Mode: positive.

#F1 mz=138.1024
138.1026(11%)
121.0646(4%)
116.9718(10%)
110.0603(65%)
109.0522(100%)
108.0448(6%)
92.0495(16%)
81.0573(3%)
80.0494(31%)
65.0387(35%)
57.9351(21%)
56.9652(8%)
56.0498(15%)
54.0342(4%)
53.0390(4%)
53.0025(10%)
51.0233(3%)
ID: Ion formula probably C7H12N3+. Some main peaks are unassigned, so the spectrum may be mixed. Retention 929 s.

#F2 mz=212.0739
212.0740(41%) C10H14NO2S+ (precursor)
170.0271(6%) C7H8NO2S+ (loss of C3H6)
159.0107(4%)
141.0004(69%) C6H5O2S+ (loss of C4H9N)
120.0807(14%) C8H10N+ (loss of C2H4O2S)
105.0445(19%)
96.0525(6%)
95.0855(7%) C7H11+ (loss of C3H3NO2S)
95.0491(100%) C6H7O+ (loss of C4H7NOS)
91.0541(21%) C7H7+ (loss of C3H7NO2S)
83.0856(5%) C6H11+ (loss of C4H3NO2S)
81.0699(6%) C6H9+ (loss of C4H5NO2S)
81.0334(5%) C5H5O+ (loss of C5H9NOS)
77.0386(6%) C6H5+ (loss of C4H9NO2S)
71.0730(6%)
70.0652(25%) C4H8N+ (loss of C6H6O2S)
69.0699(7%) C5H9+ (loss of C5H5NO2S)
67.0544(6%) C5H7+ (loss of C5H7NO2S)
65.0388(4%) C5H5+ (loss of C5H9NO2S)
57.0702(10%) C4H9+ (loss of C6H5NO2S)
55.0545(11%) C4H7+ (loss of C6H7NO2S)
55.0181(4%) C3H3O+ (loss of C7H11NOS)
53.0389(33%) C4H5+ (loss of C6H9NO2S)
53.0026(7%) C3HO+ (loss of C7H13NOS)
51.0233(50%) C4H3+ (loss of C6H11NO2S)
50.0155(30%) C4H2+•
ID: Ion formula probably C10H14NO2S+. Retention 901 s.
Candidates for C10H13NO2S [M+H]+, with the chance of each: 1-(benzenesulfonyl)pyrrolidine, O=S(=O)(c1ccccc1)N1CCCC1 0.44; other 0.56

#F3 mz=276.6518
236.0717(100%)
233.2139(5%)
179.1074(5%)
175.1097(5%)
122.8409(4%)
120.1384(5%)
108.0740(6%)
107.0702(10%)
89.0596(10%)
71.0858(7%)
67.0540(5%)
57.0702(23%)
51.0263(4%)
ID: Small ions: 71.0858 C5H11+, 67.0540 C5H7+, 57.0702 C4H9+. No formula scored well. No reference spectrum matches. Retention 889 s.

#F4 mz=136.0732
136.0737(85%) C6H11NNaO+ (precursor)
109.0650(30%)
109.0108(83%)
107.0852(20%)
107.0494(19%)
95.0855(35%)
95.0490(66%) C6H7O+ (loss of H4NNa)
93.0698(25%)
93.0575(13%)
91.9260(14%)
91.9211(15%)
91.0543(79%)
81.0697(100%) C6H9+ (loss of H2NNaO)
79.0543(61%) C6H7+ (loss of H4NNaO)
77.9047(17%)
68.0876(14%)
67.0545(68%) C5H7+ (loss of CH4NNaO)
65.0388(74%) C5H5+ (loss of CH6NNaO)
55.0544(20%) C4H7+ (loss of C2H4NNaO)
54.0129(12%)
53.9398(13%)
53.0389(30%) C4H5+ (loss of C2H6NNaO)
53.0026(24%) C3HO+ (loss of C3H10NNa)
50.0155(28%) C4H2+•
ID: Tentatively Caprolactam, OC1=NCCCCC1 (C6H11NO, [M+Na]+). This ion alone may not settle the call. Retention 792 s.

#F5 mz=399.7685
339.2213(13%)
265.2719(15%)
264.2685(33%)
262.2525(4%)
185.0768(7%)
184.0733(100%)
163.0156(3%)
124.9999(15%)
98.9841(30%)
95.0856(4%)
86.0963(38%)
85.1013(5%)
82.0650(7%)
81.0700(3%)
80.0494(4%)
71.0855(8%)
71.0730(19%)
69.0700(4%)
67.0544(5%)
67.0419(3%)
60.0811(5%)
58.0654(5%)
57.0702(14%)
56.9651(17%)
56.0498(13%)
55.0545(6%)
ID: Small ions: 86.0963 C5H12N+, 82.0650 C5H8N+, 71.0855 C5H11+, 67.0544 C5H7+, 60.0811 C3H10N+, 57.0702 C4H9+, 56.0498 C3H6N+, 55.0545 C4H7+. No formula scored well. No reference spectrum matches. Retention 818 s.

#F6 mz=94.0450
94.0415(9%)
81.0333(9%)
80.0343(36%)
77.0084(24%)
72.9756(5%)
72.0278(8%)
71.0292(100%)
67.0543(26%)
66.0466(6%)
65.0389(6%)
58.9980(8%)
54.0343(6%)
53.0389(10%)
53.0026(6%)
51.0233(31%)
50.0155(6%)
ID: No formula scored well. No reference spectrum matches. Retention 801 s.

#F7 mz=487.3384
487.3390(100%) C28H48NaO5+ (precursor)
474.8583(3%)
406.3736(3%)
402.1483(3%)
313.7536(3%)
265.1775(22%) C14H26NaO3+
263.1603(22%)
247.1659(13%) C14H24NaO2+
246.1552(3%)
245.1509(55%) C14H22NaO2+
209.7895(3%)
93.0701(3%) C7H9+
91.0543(3%) C7H7+
79.0545(3%) C6H7+
67.0542(3%) C5H7+
52.9433(2%)
ID: Ion formula probably C28H48NaO5+. Retention 928 s.

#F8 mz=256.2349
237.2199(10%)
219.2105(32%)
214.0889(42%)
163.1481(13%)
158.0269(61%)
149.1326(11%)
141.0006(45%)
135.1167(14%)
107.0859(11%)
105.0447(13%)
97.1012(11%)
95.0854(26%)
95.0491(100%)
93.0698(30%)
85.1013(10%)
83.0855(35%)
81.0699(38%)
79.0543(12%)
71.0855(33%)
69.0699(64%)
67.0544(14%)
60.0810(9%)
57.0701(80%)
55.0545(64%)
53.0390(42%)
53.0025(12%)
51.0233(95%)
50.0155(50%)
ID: Ion formula C16H31O2+; adduct and structure open. The selected precursor is its M+1 isotope peak. Retention 907 s.

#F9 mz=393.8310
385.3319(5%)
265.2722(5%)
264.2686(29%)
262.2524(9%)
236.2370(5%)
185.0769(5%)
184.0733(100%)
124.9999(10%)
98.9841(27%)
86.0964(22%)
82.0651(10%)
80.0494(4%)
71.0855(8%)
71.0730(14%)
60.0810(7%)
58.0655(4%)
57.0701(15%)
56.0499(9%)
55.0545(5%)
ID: Small ions: 86.0964 C5H12N+, 82.0651 C5H8N+, 71.0855 C5H11+, 60.0810 C3H10N+, 57.0701 C4H9+, 56.0499 C3H6N+. No formula scored well. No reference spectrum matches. Retention 808 s.

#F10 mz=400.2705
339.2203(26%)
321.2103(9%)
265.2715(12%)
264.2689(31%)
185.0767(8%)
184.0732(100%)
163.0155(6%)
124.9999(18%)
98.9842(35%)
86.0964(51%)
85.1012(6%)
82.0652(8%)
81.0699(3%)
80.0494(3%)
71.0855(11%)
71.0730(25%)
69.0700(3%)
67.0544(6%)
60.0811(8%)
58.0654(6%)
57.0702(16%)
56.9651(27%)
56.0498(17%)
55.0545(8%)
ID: Small ions: 86.0964 C5H12N+, 85.1012 C6H13+, 82.0652 C5H8N+, 71.0855 C5H11+, 67.0544 C5H7+, 60.0811 C3H10N+, 58.0654 C3H8N+, 57.0702 C4H9+, 56.0498 C3H6N+, 55.0545 C4H7+. No formula scored well. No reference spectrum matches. Retention 807 s.

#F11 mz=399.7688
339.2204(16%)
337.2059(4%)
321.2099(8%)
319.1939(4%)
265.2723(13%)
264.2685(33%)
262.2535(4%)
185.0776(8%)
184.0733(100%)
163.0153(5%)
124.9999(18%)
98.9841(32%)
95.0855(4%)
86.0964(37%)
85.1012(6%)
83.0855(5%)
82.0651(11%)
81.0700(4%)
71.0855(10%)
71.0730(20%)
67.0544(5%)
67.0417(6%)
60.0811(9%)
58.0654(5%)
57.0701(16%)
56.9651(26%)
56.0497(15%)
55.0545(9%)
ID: Small ions: 86.0964 C5H12N+, 85.1012 C6H13+, 83.0855 C6H11+, 82.0651 C5H8N+, 71.0855 C5H11+, 60.0811 C3H10N+, 58.0654 C3H8N+, 57.0701 C4H9+, 56.0497 C3H6N+, 55.0545 C4H7+. No formula scored well. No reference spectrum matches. Retention 795 s.

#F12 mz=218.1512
218.1515(43%) C12H21NNaO+ (precursor)
161.0259(20%)
160.0225(17%)
143.9995(23%)
142.9958(9%)
141.0002(21%)
106.0483(5%)
105.0448(18%)
96.0523(43%)
95.0490(100%) C6H7O+ (loss of C6H14NNa)
91.9232(6%)
81.0342(4%)
76.1057(3%)
73.9112(4%)
57.0702(9%) C4H9+ (loss of C8H12NNaO)
54.0423(15%)
53.0390(43%) C4H5+ (loss of C8H16NNaO)
52.0266(17%)
51.0233(56%) C4H3+ (loss of C8H18NNaO)
51.0188(7%)
50.9454(4%)
50.0155(29%) C4H2+•
ID: Ion C12H21NNaO+, likely [M+Na]+ of C12H21NO; structure open. This ion alone may not settle the call. Retention 900 s.

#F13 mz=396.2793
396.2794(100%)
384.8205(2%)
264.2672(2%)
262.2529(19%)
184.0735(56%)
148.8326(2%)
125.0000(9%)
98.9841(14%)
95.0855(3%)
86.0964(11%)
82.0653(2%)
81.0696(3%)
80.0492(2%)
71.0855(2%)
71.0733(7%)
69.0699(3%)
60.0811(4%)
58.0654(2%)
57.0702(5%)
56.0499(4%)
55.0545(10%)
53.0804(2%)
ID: Small ions: 95.0855 C7H11+, 86.0964 C5H12N+, 81.0696 C6H9+, 69.0699 C5H9+, 60.0811 C3H10N+, 57.0702 C4H9+, 56.0499 C3H6N+, 55.0545 C4H7+. No formula scored well. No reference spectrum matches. Retention 809 s.

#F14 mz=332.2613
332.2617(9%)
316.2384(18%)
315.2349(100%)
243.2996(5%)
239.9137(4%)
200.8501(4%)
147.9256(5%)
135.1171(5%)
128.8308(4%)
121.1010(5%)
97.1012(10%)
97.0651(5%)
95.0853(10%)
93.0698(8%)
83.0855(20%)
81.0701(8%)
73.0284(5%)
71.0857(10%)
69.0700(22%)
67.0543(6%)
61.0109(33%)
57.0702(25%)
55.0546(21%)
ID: Precursor loses NH3 to 315.2349. Ranked ion formulas (unconfirmed): C18H38NO2S+ (score 0.69, explains 85%). The first would be C18H37NO2S as [M+H]+. Under C18H38NO2S+: fragment formulas: 315.2349 C18H35O2S+, 135.1171 C10H15+, 121.1010 C9H13+, 97.1012 C7H13+, 97.0651 C6H9O+, 95.0853 C7H11+, 93.0698 C7H9+, 83.0855 C6H11+, 81.0701 C6H9+, 73.0284 C3H5O2+, 71.0857 C5H11+, 69.0700 C5H9+, 67.0543 C5H7+, 61.0109 C2H5S+, 57.0702 C4H9+, 55.0546 C4H7+. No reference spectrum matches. Retention 829 s.

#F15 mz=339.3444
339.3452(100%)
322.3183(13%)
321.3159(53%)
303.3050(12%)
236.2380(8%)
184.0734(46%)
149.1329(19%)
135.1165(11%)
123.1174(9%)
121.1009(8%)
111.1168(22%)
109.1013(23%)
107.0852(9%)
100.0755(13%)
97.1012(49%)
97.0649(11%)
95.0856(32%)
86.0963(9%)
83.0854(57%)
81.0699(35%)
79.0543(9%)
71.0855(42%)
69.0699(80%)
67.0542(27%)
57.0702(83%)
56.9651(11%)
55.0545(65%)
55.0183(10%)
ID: Small ions: 135.1165 C10H15+, 123.1174 C9H15+, 121.1009 C9H13+, 111.1168 C8H15+, 109.1013 C8H13+, 107.0852 C8H11+, 100.0755 C5H10NO+, 97.1012 C7H13+, 97.0649 C6H9O+, 95.0856 C7H11+, 86.0963 C5H12N+, 83.0854 C6H11+, 81.0699 C6H9+, 79.0543 C6H7+, 71.0855 C5H11+, 69.0699 C5H9+, 67.0542 C5H7+, 57.0702 C4H9+, 55.0545 C4H7+, 55.0183 C3H3O+. No formula scored well. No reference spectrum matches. Retention 809 s.

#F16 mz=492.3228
476.3019(14%)
475.2969(69%) C28H44O4P+ (loss of NH3)
419.2345(11%) C24H36O4P+ (loss of C4H11N)
364.1745(6%)
363.1716(100%) C20H28O4P+ (loss of C8H19N)
307.1092(38%) C16H20O4P+ (loss of C12H27N)
251.0469(4%)
152.0613(5%)
95.0492(21%) C6H7O+
91.9261(3%)
91.0542(14%) C7H7+
57.0701(33%) C4H9+
55.0545(3%)
53.0389(6%) C4H5+
ID: Tentatively bis(2,4-ditert-butylphenyl) hydrogen phosphate, CC(C)(C)c1ccc(OP(=O)(O)Oc2ccc(C(C)(C)C)cc2C(C)(C)C)c(C(C)(C)C)c1 (C28H43O4P, [M+NH4]+). Likely class: Organic phosphoric acids and derivatives. Retention 818 s.
Candidates for C28H43O4P [M+NH4]+, with the chance of each: bis(2,4-ditert-butylphenyl) hydrogen phosphate, CC(C)(C)c1ccc(OP(=O)(O)Oc2ccc(C(C)(C)C)cc2C(C)(C)C)c(C(C)(C)C)c1 0.53; other 0.47

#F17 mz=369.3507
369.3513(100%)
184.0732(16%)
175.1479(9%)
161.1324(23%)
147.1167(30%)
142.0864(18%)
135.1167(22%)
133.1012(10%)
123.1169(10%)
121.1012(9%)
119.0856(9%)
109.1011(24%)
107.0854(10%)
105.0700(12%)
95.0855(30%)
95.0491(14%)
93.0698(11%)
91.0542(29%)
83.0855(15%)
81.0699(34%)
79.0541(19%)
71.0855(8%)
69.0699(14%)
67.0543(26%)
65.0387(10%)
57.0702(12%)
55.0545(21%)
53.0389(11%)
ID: Small ions: 161.1324 C12H17+, 147.1167 C11H15+, 142.0864 C7H12NO2+, 135.1167 C10H15+, 133.1012 C10H13+, 123.1169 C9H15+, 121.1012 C9H13+, 119.0856 C9H11+, 109.1011 C8H13+, 107.0854 C8H11+, 105.0700 C8H9+, 95.0855 C7H11+, 95.0491 C6H7O+, 93.0698 C7H9+, 91.0542 C7H7+, 83.0855 C6H11+, 81.0699 C6H9+, 79.0541 C6H7+, 71.0855 C5H11+, 69.0699 C5H9+, 67.0543 C5H7+, 65.0387 C5H5+, 57.0702 C4H9+, 55.0545 C4H7+, 53.0389 C4H5+. No formula scored well. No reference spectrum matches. Retention 800 s.

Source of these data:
Organism or sample type: Homo sapiens
Instrument: Q Exactive
Clinical group: first episode psychosis
Material: plasma
Project: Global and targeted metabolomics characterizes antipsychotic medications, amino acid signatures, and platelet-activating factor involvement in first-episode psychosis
